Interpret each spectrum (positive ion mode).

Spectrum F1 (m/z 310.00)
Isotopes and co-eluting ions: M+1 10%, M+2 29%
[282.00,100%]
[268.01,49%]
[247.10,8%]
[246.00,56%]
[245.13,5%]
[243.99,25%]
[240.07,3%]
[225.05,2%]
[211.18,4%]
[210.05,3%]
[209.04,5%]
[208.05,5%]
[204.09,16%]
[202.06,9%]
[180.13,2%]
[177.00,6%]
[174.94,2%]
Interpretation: Likely inorganic or metal-containing ion. A better scan would help confirm this. It comes off at 55.1 min. Collision energy 35.

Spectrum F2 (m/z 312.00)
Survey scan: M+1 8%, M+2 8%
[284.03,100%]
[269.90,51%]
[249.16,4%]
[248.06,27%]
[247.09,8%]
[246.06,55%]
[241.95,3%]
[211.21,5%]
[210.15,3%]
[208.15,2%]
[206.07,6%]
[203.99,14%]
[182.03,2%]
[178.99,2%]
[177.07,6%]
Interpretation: Likely inorganic or metal-containing ion. A better scan would help confirm this. It comes off at 55.3 min. Collision energy 35.

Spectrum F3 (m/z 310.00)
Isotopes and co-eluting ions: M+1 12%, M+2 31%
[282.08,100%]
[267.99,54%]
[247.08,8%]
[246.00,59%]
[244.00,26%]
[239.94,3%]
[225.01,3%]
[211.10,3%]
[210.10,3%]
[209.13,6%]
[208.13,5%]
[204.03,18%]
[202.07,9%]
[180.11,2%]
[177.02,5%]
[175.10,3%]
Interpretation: Likely inorganic or metal-containing ion. A better scan would help confirm this. It comes off at 55.2 min. Collision energy 35.

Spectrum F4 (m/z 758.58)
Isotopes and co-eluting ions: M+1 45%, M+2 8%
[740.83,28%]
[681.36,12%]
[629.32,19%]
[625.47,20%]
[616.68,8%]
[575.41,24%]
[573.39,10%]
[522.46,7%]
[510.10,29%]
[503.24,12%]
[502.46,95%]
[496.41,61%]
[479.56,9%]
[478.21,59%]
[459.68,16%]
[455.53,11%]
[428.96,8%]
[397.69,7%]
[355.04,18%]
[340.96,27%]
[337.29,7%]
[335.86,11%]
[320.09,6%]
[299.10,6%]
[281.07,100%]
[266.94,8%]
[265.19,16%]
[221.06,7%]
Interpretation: Ion formula probably C42H81NO8P+. A better scan would help confirm this. It comes off at 51.7 min. Collision energy 35.

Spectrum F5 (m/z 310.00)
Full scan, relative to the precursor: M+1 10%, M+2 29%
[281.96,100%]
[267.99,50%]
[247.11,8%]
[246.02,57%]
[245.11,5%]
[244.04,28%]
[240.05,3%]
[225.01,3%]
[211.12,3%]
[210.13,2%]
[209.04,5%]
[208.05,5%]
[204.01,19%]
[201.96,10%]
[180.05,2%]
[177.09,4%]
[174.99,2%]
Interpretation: Likely inorganic or metal-containing ion. A better scan would help confirm this. It comes off at 55.2 min. Collision energy 35.

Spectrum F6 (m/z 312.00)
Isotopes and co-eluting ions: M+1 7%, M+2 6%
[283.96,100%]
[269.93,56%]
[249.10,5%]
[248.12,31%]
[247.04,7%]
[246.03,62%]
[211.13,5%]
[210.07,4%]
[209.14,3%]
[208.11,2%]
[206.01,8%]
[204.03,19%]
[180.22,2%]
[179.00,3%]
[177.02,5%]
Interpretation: Likely inorganic or metal-containing ion. A better scan would help confirm this. It comes off at 55.3 min. Collision energy 35.

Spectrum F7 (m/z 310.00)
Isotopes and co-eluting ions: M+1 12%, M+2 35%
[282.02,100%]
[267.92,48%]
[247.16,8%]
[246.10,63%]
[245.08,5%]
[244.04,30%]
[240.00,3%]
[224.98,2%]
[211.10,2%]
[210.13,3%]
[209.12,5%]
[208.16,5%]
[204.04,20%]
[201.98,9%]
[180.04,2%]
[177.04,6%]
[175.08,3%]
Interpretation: Likely inorganic or metal-containing ion. A better scan would help confirm this. It comes off at 55.1 min. Collision energy 35.

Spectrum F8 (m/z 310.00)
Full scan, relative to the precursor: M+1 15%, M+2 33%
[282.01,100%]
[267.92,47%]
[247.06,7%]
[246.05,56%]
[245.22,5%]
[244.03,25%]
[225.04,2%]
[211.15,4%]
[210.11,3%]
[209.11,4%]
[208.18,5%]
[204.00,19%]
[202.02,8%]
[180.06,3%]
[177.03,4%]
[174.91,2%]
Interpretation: Likely inorganic or metal-containing ion. A better scan would help confirm this. It comes off at 55.1 min. Collision energy 35.

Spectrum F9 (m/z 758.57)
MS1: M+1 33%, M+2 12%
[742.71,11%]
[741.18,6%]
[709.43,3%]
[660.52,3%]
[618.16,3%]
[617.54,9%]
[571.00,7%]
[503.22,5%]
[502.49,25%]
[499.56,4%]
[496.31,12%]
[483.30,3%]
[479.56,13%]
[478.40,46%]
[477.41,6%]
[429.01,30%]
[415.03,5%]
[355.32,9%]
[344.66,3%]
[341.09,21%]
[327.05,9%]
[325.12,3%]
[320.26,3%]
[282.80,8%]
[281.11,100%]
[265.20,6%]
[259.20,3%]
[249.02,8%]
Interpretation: Ion formula probably C42H81NO8P+. It comes off at 53.4 min. Collision energy 35.

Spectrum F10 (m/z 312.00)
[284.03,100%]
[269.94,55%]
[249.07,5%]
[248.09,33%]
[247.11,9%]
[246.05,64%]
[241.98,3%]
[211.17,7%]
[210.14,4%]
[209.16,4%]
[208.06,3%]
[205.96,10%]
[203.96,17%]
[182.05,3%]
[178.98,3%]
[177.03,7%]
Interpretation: Likely inorganic or metal-containing ion. A better scan would help confirm this. It comes off at 55.1 min. Collision energy 35.

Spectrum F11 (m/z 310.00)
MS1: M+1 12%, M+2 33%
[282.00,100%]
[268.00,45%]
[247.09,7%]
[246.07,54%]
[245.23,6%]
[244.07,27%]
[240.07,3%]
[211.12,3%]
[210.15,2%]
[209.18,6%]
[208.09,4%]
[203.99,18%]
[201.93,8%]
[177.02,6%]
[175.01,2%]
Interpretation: Likely inorganic or metal-containing ion. A better scan would help confirm this. It comes off at 55.3 min. Collision energy 35.

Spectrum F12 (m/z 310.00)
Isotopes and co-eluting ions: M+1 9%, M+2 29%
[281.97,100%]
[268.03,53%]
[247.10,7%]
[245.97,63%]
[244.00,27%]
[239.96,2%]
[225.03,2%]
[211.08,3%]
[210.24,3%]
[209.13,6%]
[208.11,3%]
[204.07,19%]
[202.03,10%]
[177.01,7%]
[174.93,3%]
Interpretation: Likely inorganic or metal-containing ion. A better scan would help confirm this. It comes off at 55.2 min. Collision energy 35.

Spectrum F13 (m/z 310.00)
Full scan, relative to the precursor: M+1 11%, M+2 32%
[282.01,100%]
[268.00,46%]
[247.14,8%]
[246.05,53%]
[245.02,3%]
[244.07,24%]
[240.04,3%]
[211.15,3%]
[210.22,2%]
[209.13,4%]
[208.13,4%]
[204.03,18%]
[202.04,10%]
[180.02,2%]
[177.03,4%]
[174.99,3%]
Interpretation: Likely inorganic or metal-containing ion. A better scan would help confirm this. It comes off at 55.2 min. Collision energy 35.

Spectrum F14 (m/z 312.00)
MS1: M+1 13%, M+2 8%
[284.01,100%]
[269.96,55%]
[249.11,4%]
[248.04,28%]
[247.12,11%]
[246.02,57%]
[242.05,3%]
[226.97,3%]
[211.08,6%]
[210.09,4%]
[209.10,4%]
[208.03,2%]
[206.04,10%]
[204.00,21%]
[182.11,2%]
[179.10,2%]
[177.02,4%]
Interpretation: Likely inorganic or metal-containing ion. A better scan would help confirm this. It comes off at 55.2 min. Collision energy 35.

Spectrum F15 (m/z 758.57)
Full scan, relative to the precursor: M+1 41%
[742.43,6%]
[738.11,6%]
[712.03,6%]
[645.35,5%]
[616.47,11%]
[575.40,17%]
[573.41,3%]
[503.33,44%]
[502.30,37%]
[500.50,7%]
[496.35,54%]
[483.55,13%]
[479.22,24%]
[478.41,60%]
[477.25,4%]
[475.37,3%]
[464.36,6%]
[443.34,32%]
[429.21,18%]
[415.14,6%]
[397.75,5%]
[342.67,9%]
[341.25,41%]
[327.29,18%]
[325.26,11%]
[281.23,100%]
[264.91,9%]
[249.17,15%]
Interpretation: Ion formula probably C42H81NO8P+. It comes off at 52.1 min. Collision energy 35.

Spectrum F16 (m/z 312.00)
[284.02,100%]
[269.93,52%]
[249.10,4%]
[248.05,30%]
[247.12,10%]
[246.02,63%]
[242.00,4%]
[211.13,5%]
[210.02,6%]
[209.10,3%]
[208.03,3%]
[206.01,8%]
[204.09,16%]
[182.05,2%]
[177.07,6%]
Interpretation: Likely inorganic or metal-containing ion. A better scan would help confirm this. It comes off at 55.1 min. Collision energy 35.

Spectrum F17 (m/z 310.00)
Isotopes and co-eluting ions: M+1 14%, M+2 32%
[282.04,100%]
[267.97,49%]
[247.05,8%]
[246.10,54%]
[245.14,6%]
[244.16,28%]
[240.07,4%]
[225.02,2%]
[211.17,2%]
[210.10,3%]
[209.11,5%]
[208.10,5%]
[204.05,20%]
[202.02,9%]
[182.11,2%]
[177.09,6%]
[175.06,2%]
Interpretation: Likely inorganic or metal-containing ion. A better scan would help confirm this. It comes off at 55.3 min. Collision energy 35.

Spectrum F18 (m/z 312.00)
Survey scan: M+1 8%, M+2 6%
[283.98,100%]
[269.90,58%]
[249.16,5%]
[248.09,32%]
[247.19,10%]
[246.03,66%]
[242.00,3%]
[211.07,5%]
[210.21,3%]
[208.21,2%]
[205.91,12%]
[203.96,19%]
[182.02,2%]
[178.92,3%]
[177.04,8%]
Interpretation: Likely inorganic or metal-containing ion. A better scan would help confirm this. It comes off at 55.2 min. Collision energy 35.

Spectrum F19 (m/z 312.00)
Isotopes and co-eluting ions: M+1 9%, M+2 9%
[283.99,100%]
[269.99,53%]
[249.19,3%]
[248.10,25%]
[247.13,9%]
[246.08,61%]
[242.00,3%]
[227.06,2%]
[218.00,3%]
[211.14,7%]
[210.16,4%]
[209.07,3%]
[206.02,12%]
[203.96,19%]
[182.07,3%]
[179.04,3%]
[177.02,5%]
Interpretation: Likely inorganic or metal-containing ion. A better scan would help confirm this. It comes off at 55.2 min. Collision energy 35.

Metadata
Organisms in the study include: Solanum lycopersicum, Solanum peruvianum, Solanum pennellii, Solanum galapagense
Instrument: LTQ-FT (Thermo Fisher Scientific)
This injection: organism: Solanum peruvianum; tissue: fruit; cultivar: LA3858
Project: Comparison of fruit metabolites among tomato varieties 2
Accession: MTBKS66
